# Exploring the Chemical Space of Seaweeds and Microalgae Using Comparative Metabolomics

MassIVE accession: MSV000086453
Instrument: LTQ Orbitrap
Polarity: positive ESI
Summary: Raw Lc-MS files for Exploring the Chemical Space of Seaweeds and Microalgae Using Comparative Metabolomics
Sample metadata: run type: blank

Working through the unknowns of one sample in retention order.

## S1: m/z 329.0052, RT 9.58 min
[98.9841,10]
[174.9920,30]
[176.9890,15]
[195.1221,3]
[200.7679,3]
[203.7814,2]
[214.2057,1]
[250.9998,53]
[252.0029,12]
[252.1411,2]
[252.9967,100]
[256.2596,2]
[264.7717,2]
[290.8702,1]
Ion formula probably C9H19Cl3O4P+. What was isolated is the M+2 isotope of that ion.

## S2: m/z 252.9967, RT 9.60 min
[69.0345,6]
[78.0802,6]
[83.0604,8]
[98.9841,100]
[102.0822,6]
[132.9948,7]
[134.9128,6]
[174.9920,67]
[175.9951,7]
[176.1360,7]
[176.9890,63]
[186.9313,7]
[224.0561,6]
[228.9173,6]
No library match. Formula: undetermined.

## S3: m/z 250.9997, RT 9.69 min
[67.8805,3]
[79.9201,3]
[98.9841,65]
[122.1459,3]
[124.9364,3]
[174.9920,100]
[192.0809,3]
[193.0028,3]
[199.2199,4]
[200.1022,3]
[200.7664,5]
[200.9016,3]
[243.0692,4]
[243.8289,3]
Ion formula probably C6H14Cl2O4P+. (p = 0.52).
Candidates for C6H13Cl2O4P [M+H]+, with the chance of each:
Bis-(1-chloro-2-propyl) phosphate, CC(CCl)OP(=O)(O)OC(C)CCl: 43%
none of these: 57%

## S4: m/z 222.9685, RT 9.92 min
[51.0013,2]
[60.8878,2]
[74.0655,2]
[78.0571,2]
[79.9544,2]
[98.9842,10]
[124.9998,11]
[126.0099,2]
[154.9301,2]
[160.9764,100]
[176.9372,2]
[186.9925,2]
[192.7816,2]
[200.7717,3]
Ion formula probably C4H10Cl2O4P+. Class: Organic phosphoric acids and derivatives. Possibly formed in the source. (p = 0.71)

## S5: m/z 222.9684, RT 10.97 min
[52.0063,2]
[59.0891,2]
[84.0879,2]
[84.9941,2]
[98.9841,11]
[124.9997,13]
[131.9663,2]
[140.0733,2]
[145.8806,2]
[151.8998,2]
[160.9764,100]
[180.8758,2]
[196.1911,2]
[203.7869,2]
Ion formula probably C4H10Cl2O4P+. Class: Organic phosphoric acids and derivatives. Possibly formed in the source. (p = 0.71)

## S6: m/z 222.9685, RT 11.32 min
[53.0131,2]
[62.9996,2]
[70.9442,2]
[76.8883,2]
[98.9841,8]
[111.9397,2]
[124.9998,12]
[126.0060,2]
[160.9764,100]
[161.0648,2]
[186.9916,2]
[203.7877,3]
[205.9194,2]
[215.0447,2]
Ion formula probably C4H10Cl2O4P+. Class: Organic phosphoric acids and derivatives. Possibly formed in the source. (p = 0.71)

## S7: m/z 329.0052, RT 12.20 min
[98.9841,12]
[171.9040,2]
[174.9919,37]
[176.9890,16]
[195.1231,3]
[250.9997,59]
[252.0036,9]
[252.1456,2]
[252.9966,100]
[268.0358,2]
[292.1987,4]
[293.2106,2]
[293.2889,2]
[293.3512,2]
Ion formula probably C9H19Cl3O4P+. What was isolated is the M+2 isotope of that ion.

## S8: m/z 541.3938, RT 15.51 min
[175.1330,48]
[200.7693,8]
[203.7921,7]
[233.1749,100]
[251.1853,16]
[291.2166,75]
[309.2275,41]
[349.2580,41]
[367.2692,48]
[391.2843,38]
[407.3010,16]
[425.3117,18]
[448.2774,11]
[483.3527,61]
Fragments: 483.3527 C24H51O9+, 291.2166 C15H31O5+, 233.1749 C12H25O4+. [M+H]+ of C27H56O10, probably PPG (9), CC(O)COC(C)COC(C)COC(C)COC(C)COC(C)COC(C)COC(C)COC(C)CO. (p = 0.73).
Candidates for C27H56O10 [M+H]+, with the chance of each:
PPG (9), CC(O)COC(C)COC(C)COC(C)COC(C)COC(C)COC(C)COC(C)COC(C)CO: 73%
none of these: 27%

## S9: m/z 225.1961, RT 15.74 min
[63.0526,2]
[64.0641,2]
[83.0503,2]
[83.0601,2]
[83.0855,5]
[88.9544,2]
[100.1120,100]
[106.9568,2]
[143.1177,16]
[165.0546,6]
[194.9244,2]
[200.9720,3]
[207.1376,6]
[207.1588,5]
[M+H]+ of C13H24N2O, probably Dicyclohexylurea, O=C(NC1CCCCC1)NC1CCCCC1. This scan alone may not settle the call. (p = 0.74).
Candidates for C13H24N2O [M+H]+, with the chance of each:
Dicyclohexylurea, O=C(NC1CCCCC1)NC1CCCCC1: 74%
none of these: 26%

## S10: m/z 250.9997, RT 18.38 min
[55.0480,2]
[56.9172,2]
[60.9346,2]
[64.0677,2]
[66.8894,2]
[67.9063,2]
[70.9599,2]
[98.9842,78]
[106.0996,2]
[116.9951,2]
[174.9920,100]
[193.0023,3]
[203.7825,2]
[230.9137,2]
Ion formula probably C6H14Cl2O4P+. (p = 0.52).
Candidates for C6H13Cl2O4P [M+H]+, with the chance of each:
Bis-(1-chloro-2-propyl) phosphate, CC(CCl)OP(=O)(O)OC(C)CCl: 43%
none of these: 57%

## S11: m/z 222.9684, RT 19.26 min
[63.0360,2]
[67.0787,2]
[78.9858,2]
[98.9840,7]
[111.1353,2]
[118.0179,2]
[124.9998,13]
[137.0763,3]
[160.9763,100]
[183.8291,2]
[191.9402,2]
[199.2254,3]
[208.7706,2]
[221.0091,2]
Ion formula probably C4H10Cl2O4P+. Class: Organic phosphoric acids and derivatives. Possibly formed in the source. (p = 0.71)

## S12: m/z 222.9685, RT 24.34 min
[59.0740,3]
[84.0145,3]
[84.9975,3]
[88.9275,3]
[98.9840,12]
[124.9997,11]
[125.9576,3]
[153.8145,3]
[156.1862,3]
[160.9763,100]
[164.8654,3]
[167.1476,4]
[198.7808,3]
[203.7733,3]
Ion formula probably C4H10Cl2O4P+. Possibly formed in the source. (p = 0.71)

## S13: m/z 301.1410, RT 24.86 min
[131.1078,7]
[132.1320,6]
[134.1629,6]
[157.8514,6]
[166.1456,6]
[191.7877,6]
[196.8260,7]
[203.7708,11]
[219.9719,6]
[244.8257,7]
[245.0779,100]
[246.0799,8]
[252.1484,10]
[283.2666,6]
Ion formula probably C16H22NaO4+. This scan alone may not settle the call. (p = 0.69)

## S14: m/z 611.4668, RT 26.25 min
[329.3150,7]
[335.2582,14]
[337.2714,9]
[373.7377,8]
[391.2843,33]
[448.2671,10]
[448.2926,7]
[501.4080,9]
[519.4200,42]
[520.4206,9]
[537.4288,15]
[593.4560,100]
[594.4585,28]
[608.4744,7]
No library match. Formula candidates: C39H63O5+ 0.96. The first would be C39H62O5 as [M+H]+. Mass differences fit H2O to 593.4560.

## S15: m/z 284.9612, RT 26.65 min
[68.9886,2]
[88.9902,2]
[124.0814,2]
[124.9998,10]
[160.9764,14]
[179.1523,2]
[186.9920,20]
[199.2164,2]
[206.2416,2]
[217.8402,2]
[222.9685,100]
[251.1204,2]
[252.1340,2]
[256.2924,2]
[M+H]+ of C6H12Cl3O4P; a weak lead is Tris(2-chloroethyl) phosphate, O=P(OCCCl)(OCCCl)OCCCl or something close to it. (p = 0.55).
Candidates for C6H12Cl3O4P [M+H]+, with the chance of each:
Tris(2-chloroethyl) phosphate, O=P(OCCCl)(OCCCl)OCCCl: 42%
none of these: 58%

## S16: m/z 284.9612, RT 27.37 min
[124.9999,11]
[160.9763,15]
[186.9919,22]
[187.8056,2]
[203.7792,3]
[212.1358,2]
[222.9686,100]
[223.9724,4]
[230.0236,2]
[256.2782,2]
[M+H]+ of C6H12Cl3O4P; a weak lead is Tris(2-chloroethyl) phosphate, O=P(OCCCl)(OCCCl)OCCCl or something close to it. Class: Organic phosphoric acids and derivatives. (p = 0.56).
Candidates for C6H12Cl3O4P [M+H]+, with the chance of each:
Tris(2-chloroethyl) phosphate, O=P(OCCCl)(OCCCl)OCCCl: 43%
none of these: 57%

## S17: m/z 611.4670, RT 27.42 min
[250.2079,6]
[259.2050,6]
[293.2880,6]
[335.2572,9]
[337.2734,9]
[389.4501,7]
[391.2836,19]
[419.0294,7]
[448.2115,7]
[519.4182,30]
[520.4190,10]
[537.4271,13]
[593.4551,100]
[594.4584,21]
Ion formula probably C39H63O5+. The call may need more than this one scan. (p = 0.53)

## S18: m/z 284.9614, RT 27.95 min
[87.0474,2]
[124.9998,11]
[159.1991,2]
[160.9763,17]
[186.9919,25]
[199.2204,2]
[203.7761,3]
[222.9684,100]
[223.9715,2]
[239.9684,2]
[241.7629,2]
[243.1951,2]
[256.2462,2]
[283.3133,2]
[M+H]+ of C6H12Cl3O4P; a weak lead is Tris(2-chloroethyl) phosphate, O=P(OCCCl)(OCCCl)OCCCl or something close to it. (p = 0.55).
Candidates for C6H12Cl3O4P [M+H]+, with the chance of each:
Tris(2-chloroethyl) phosphate, O=P(OCCCl)(OCCCl)OCCCl: 42%
none of these: 58%

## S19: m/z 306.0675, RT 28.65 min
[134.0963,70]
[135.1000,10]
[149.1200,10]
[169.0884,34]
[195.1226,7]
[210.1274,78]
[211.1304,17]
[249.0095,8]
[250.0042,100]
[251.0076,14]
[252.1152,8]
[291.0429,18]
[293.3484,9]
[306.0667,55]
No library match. Formula: undetermined. Mass differences fit C4H8 to 250.0042.

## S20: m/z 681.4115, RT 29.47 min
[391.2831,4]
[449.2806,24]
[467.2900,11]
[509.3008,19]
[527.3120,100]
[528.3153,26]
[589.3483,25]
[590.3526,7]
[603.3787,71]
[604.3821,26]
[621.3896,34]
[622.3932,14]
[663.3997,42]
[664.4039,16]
Tentatively Fucoxanthin, CC(=O)OC1CC(C)(C)C(=C=CC(C)=CC=CC(C)=CC=CC=C(C)C=CC=C(C)C(=O)CC23OC2(C)CC(O)CC3(C)C)C(C)(O)C1 (C42H58O6, [M+Na]+).

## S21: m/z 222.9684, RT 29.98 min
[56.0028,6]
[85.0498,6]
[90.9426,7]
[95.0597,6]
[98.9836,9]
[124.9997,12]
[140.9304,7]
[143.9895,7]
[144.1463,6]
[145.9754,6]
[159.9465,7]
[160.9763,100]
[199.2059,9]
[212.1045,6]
Tentatively Bis(2-chloroethyl) phosphate, O=P(O)(OCCCl)OCCCl (C4H9Cl2O4P, [M+H]+). Class: Organic phosphoric acids and derivatives. This scan alone may not settle the call. (p = 0.66).
Candidates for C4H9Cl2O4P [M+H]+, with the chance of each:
Bis(2-chloroethyl) phosphate, O=P(O)(OCCCl)OCCCl: 66%
none of these: 34%

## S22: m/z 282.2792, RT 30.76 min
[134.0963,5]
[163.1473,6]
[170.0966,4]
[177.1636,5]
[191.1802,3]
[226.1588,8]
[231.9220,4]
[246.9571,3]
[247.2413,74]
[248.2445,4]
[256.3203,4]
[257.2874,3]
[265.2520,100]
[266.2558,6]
Composition C18H36NO+; not identified further. This scan alone may not settle the call. (p = 0.98)

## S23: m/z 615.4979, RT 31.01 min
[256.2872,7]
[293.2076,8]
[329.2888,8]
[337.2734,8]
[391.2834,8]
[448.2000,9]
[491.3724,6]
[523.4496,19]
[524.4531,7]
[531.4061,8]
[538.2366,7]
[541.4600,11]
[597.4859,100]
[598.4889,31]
Fragments: 597.4859 C39H65O4+, 541.4600 C36H61O3+, 523.4496 C36H59O2+, 491.3724 C30H51O5+, 391.2834 C24H39O4+, 337.2734 C21H37O3+. Likely formula C39H66O5 ([M+H]+, ion C39H67O5+). (p = 0.81)

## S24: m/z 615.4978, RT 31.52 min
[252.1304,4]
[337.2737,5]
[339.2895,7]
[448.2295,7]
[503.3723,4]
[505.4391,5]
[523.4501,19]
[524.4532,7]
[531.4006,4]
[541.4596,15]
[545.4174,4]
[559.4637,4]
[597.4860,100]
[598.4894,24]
Ion formula probably C39H67O5+.

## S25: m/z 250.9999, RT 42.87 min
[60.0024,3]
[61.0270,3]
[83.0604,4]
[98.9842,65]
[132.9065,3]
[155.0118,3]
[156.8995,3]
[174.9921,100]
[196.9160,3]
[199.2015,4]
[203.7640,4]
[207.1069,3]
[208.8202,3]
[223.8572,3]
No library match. Formula candidates: C5H8N4O4PS+ 0.11; C6H8ClN4O3S+ 0.10.

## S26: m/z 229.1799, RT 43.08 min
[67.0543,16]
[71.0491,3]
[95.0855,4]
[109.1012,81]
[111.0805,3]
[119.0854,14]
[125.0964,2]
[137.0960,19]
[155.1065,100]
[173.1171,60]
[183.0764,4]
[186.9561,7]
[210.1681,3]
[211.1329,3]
Fragments: 173.1171 C9H17O3+, 155.1065 C9H15O2+, 109.1012 C8H13+, 67.0543 C5H7+. Likely formula C13H24O3 ([M+H]+, ion C13H25O3+). (p = 0.72)
